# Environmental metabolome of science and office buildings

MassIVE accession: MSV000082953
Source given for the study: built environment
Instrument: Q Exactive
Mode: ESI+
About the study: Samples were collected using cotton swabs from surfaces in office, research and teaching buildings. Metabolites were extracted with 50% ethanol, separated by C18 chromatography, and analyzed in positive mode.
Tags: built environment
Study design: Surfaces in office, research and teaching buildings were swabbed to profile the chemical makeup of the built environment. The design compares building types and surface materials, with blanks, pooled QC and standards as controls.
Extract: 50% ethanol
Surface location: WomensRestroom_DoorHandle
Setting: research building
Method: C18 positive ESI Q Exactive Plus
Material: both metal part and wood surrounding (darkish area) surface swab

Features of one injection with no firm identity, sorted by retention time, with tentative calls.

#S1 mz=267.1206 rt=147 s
267.1201 100 C12H20NaO5+ (precursor)
209.1169 12 C12H17O3+
249.1479 8
99.0439 7 C5H7O2+
57.0337 7 C3H5O+
133.0858 5 C6H13O3+
249.1111 5
73.0284 5 C3H5O2+
149.0232 5
191.1063 4 C12H15O2+
231.1369 4
115.0751 4 C6H11O2+
59.0494 4 C3H7O+
167.1063 4 C10H15O2+
109.0647 4 C7H9O+
125.0596 4 C7H9O2+
89.0595 3 C4H9O2+
97.0648 3 C6H9O+
189.1269 3
207.1378 3
244.8848 3
95.0854 3 C7H11+
75.0441 3 C3H7O2+
123.0804 3 C8H11O+
111.0802 3 C7H11O+
99.0802 3 C6H11O+
71.0491 3 C4H7O+
95.0491 3 C6H7O+
ID: C12H20NaO5+; most likely C12H20O5 as [M+Na]+. No structure assigned. Estimated probability 0.77.

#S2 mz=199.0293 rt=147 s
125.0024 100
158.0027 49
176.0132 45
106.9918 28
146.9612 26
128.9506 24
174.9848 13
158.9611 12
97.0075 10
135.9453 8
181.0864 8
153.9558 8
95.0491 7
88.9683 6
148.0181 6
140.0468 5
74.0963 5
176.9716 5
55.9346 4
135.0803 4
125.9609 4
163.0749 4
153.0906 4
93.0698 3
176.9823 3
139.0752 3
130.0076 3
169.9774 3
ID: Formula: undetermined. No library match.

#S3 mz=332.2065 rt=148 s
228.1592 100 C12H22NO3+
149.0596 43 C9H9O2+
229.1626 21
177.0674 11
287.0803 10
163.0385 6 C9H7O3+
181.0491 5 C9H9O4+
189.1120 5 C9H17O4+
210.1483 5 C12H20NO2+
123.0440 5 C7H7O2+
105.0336 3
150.0632 3
165.0540 2
125.0964 2
113.0594 2
99.0438 1
315.0853 1
ID: Best ion formula, uncertain: C16H30NO6+. This scan alone may not settle the call. Estimated probability 0.78.

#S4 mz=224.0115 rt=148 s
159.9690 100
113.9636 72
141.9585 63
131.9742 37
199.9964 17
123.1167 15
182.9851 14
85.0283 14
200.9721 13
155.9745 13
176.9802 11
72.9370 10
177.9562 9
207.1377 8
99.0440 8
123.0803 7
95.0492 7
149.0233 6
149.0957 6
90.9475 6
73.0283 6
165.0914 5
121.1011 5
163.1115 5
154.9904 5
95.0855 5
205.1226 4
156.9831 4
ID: Likely iron adduct ion: FeC7H10N3O2+. Estimated probability 0.86.

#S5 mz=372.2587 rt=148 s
89.0596 100 C4H9O2+
327.2010 99 C14H31O8+
133.0858 88 C6H13O3+
177.1120 29 C8H17O4+
103.0389 23 C4H7O3+
372.2591 17 C16H38NO8+ (precursor)
328.2043 8
283.1746 6 C12H27O7+
87.0440 5 C4H7O2+
239.1493 5 C10H23O6+
107.0701 5 C4H11O3+
221.1382 4
147.0648 4
279.1418 4
131.0701 3
73.0283 3
134.0893 3
328.1369 2
235.1173 2
90.0631 2
309.1543 2
210.1494 1
103.0752 1
ID: C16H38NO8+; most likely C16H34O8 as [M+NH4]+. No structure assigned. Estimated probability 0.87.
Chance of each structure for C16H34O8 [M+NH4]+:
- CCOCCOCCOCCOCCOCCOCCOCCO: 0.30
- CCC(O)COCCOCCOCCOCCOCCOCCO: 0.05
- not listed: 0.65

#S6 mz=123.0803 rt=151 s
123.0803 100 C8H11O+ (precursor)
95.0490 61 C6H7O+
95.0854 39 C7H11+
81.0699 27 C6H9+
67.0543 26 C5H7+
79.0178 25 C5H3O+
79.0542 21 C6H7+
96.0443 17
88.0230 16
80.0495 9
56.9650 8
112.0392 7
105.0697 7 C8H9+
93.0698 6 C7H9+
105.0335 3
81.0335 3 C5H5O+
53.0389 3 C4H5+
83.0602 3
96.0523 3
70.0125 2
68.0496 2
96.0888 2
55.0182 1
96.0807 1
94.0647 1
55.0546 1
100.0244 1
107.0608 1
ID: C8H11O+; most likely C8H10O as [M+H]+. No structure assigned. Estimated probability 0.85.

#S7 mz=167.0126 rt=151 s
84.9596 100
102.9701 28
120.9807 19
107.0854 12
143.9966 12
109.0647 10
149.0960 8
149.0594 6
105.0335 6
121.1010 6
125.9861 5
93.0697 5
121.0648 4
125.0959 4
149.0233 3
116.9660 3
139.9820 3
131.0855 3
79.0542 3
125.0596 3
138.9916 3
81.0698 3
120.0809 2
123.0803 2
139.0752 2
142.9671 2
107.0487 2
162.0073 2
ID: Likely inorganic or metal-containing ion. Estimated probability 0.80.

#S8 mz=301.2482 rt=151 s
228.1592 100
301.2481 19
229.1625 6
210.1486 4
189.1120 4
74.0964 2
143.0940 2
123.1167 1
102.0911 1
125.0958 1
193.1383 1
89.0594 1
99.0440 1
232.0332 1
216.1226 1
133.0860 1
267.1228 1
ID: Candidate ion formulas, none certain: C16H33N2O3+ (score 0.52, explains 64%). Top candidate: [M+H]+ of C16H32N2O3. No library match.

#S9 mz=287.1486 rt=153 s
113.0596 100 C6H9O2+
167.0701 25 C9H11O3+
163.0752 13
195.1014 10 C11H15O3+
213.1117 10 C11H17O4+
287.1469 6 C14H23O6+ (precursor)
69.0335 6 C4H5O+
107.0491 5 C7H7O+
135.0803 5 C9H11O+
114.0626 4
99.0441 4
207.1379 3
177.0674 3
101.0598 2
168.0735 2
193.0861 2
95.0853 2
211.0967 2
125.0595 2
109.0646 2
149.0962 2
172.0606 2
251.1268 1
81.0697 1
ID: Tentatively C=C(C)C(=O)OCCOCCOCCOC(=O)C(=C)C (C14H22O6, [M+H]+). Estimated probability 0.53.
Chance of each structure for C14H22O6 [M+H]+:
- C=C(C)C(=O)OCCOCCOCCOC(=O)C(=C)C: 0.53
- 8-[2-(2-methylprop-2-enoyloxy)ethoxy]-8-oxooctanoic acid, C=C(C)C(=O)OCCOC(=O)CCCCCCC(=O)O: 0.03
- not listed: 0.44

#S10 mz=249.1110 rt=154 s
249.1124 100 C14H17O4+ (precursor)
106.0861 17
159.0802 16 C11H11O+
187.0752 14 C12H11O2+
189.0904 9 C12H13O2+
131.0855 8 C10H11+
161.0958 8 C11H13O+
231.1013 7 C14H15O3+
95.0854 7 C7H11+
204.0784 7 C12H12O3+•
207.1376 7
189.1268 6
231.1377 5
129.0695 5 C10H9+
149.0960 4 C10H13O+
109.0646 4 C7H9O+
123.0802 4 C8H11O+
171.0798 4 C12H11O+
99.0439 3 C5H7O2+
119.0852 3 C9H11+
157.0645 3 C11H9O+
163.1115 3 C11H15O+
203.1059 3 C13H15O2+
145.1011 3 C11H13+
209.0785 3
191.1064 3 C12H15O2+
121.0646 3 C8H9O+
105.0698 3 C8H9+
ID: Ion formula C14H17O4+; adduct and structure open. Estimated probability 0.99.

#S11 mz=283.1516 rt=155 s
283.1510 100 C13H24NaO5+ (precursor)
265.1409 20 C13H22NaO4+
89.0596 3 C4H9O2+
266.1446 2
133.0858 1 C6H13O3+
247.1323 1
99.0439 1 C5H7O2+
109.0646 1
123.0803 1
95.0492 1
ID: C13H24NaO5+; most likely C13H24O5 as [M+Na]+. No structure assigned. Estimated probability 0.80.

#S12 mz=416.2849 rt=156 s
89.0596 100 C4H9O2+
133.0858 80 C6H13O3+
371.2270 64 C16H35O9+
177.1119 32 C8H17O4+
416.2846 21 C18H42NO9+ (precursor)
372.2307 7
283.1750 5 C12H27O7+
103.0389 5 C4H7O3+
87.0440 5 C4H7O2+
327.2007 5 C14H31O8+
221.1381 4 C10H21O5+
134.0890 4
107.0703 3
90.0628 2
239.1485 2
131.0701 2
178.1156 2
216.1227 1
73.0647 1
130.0862 1
195.1225 1
175.0964 1
ID: C18H42NO9+; most likely C18H38O9 as [M+NH4]+. No structure assigned. Estimated probability 0.84.
Chance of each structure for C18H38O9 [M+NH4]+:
- 3,6,9,12,15,18,21,24-octaoxahexacosan-1-ol, CCOCCOCCOCCOCCOCCOCCOCCOCCO: 0.41
- not listed: 0.59

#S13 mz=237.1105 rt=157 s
89.0596 100 C4H9O2+
133.0858 34 C6H13O3+
105.0334 30 C7H5O+
163.0751 29 C10H11O2+
95.0490 26 C6H7O+
99.0439 23 C5H7O2+
221.1165 21
109.0648 18 C7H9O+
216.0112 17
179.1067 15 C11H15O2+
203.1067 15
198.0005 15
133.1012 15 C10H13+
175.1109 14 C12H15O+
153.0909 14 C9H13O2+
59.0494 13 C3H7O+
161.0957 13 C11H13O+
140.0466 13 C7H8O3+•
123.0804 12 C8H11O+
125.0595 11 C7H9O2+
195.1227 11
111.0801 11 C7H11O+
97.0647 11 C6H9O+
135.0800 11 C9H11O+
181.0858 10 C10H13O3+
193.1221 10 C12H17O2+
95.0855 10 C7H11+
81.0698 9 C6H9+
ID: Best ion formula, uncertain: C13H17O4+. Estimated probability 0.73.

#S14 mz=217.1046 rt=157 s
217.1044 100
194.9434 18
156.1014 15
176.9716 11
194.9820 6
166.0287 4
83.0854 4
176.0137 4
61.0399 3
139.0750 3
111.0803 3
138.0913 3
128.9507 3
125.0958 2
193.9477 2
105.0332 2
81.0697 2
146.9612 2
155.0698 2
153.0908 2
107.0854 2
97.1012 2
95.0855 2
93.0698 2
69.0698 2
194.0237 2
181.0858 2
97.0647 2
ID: Best ion formula, uncertain: C8H18NaO5+. This scan alone may not settle the call.

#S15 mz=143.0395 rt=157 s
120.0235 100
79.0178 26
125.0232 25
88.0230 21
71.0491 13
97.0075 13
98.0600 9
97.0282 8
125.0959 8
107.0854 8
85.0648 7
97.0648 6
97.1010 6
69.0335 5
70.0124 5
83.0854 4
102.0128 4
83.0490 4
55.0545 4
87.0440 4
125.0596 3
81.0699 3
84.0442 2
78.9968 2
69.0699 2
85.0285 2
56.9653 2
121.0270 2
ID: By mass alone: 98.0600 C5H8NO+, 97.0648 C6H9O+, 71.0491 C4H7O+. Formula: undetermined. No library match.

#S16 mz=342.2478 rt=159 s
181.0493 100
163.0751 59 C10H11O2+
105.0334 40 C7H5O+
297.1903 23 C13H29O7+
89.0596 21 C4H9O2+
103.0753 18 C5H11O2+
133.0857 16 C6H13O3+
342.2488 11 C15H36NO7+ (precursor)
239.1479 9 C10H23O6+
59.0494 8 C3H7O+
325.0934 8
87.0438 7 C4H7O2+
140.0466 7
177.1124 6 C8H17O4+
147.1013 6 C7H15O3+
73.0284 5 C3H5O2+
81.0335 5 C5H5O+
155.0699 5 C8H11O3+
85.0284 5 C4H5O2+
69.0336 5 C4H5O+
103.0389 4 C4H7O3+
99.0439 4 C5H7O2+
95.0492 3
109.0283 2
199.0600 2
325.1617 2
175.0961 2
109.1010 2
ID: C15H36NO7+; most likely C15H32O7 as [M+NH4]+. No structure assigned. Estimated probability 0.73.

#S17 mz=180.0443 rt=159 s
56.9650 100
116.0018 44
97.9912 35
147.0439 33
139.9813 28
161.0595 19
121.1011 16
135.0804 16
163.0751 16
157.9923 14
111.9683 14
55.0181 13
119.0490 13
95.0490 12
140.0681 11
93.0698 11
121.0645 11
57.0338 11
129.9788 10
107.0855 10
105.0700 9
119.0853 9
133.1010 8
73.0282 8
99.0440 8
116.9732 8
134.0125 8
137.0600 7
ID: By mass alone: 105.0700 C8H9+, 73.0282 C3H5O2+, 57.0338 C3H5O+, 55.0181 C3H3O+. Formula: undetermined. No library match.

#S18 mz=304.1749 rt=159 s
113.0596 100 C6H9O2+
87.0440 9 C4H7O2+
139.0389 9 C7H7O3+
137.0596 8 C8H9O2+
115.0389 7 C5H7O3+
69.0335 4
114.0629 4
101.0596 3
223.1324 3
241.1433 3
111.0437 3
99.0441 3
129.0546 3
151.0386 2
189.0752 2
118.0497 2
147.0431 2
101.0234 2
205.1225 2
203.0908 2
269.1377 2
83.0491 1
251.1275 1
111.0803 1
152.0421 1
175.0602 1
171.0650 1
95.0854 1
ID: Tentatively C=C(C)C(=O)OCCOCCOCCOC(=O)C(=C)C (C14H22O6, [M+NH4]+). Estimated probability 0.64.
Chance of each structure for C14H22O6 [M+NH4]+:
- C=C(C)C(=O)OCCOCCOCCOC(=O)C(=C)C: 0.64
- 9,10-dihydro-(6R,11R,12R,14R)-colletodiol, CC1CC(O)C(O)CCC(=O)OC(C)CC=CC(=O)O1: 0.03
- 8-[2-(2-methylprop-2-enoyloxy)ethoxy]-8-oxooctanoic acid, C=C(C)C(=O)OCCOC(=O)CCCCCCC(=O)O: 0.03
- not listed: 0.30

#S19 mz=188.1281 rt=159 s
170.1173 100 C9H16NO2+
125.0960 37 C8H13O+
107.0854 26 C8H11+
97.1011 26 C7H13+
135.0803 21 C9H11O+
153.0908 20 C9H13O2+
142.1225 19 C8H16NO+
166.0289 16
123.0804 13 C8H11O+
83.0854 12 C6H11+
165.9818 11
124.1120 9 C8H14N+
81.0699 9 C6H9+
171.1189 8
148.0182 6
67.0543 6 C5H7+
152.1065 6 C9H14NO+
79.0541 5 C6H7+
93.0697 5 C7H9+
137.9868 5
141.0909 5 C8H13O2+
55.0545 5 C4H7+
95.0854 5 C7H11+
88.0214 4
171.1014 4 C9H15O3+
124.0836 4
87.0441 4
109.1012 3
ID: Tentatively 9-amino-9-oxononanoic acid, NC(=O)CCCCCCCC(=O)O (C9H17NO3, [M+H]+). Estimated probability 0.50.
Chance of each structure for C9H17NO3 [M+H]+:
- 9-amino-9-oxononanoic acid, NC(=O)CCCCCCCC(=O)O: 0.50
- 8-amino-7-oxononanoic acid, CC(N)C(=O)CCCCCC(=O)O: 0.07
- 8-amino-2-methyl-8-oxooctanoic acid, CC(CCCCCC(N)=O)C(=O)O: 0.05
- not listed: 0.38
